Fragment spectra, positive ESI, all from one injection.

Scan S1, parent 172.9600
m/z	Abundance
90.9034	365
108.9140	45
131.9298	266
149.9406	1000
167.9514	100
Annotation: Likely inorganic or metal-containing ion. Confidence 0.80. Observed at 8.1 min.

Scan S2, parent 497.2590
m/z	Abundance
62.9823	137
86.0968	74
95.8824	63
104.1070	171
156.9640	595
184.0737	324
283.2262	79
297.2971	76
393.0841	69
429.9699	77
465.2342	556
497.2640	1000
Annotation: Mass differences fit CH4O to 465.2342. Small ions: 104.1070 C5H14NO+, 86.0968 C5H12N+. Possible markers: 104.1070 (choline). Observed at 8.2 min.

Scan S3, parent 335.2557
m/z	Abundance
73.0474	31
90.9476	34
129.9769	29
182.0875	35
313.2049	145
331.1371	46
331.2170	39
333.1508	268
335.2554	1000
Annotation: Ion formula C19H36NaO3+; adduct and structure open. This ion alone may not settle the call. Observed at 8.1 min.

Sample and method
Organism: Mus musculus
Instrument: Q Exactive
Preparation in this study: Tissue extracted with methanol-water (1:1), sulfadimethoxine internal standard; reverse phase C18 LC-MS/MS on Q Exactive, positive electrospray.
Sample: method: reverse phase C18, positive ESI, Q Exactive; extract: methanol-water (1:1); material: ileum
Data set: ABX 3D Mouse Plates 1-16
Tags: 3DMouse
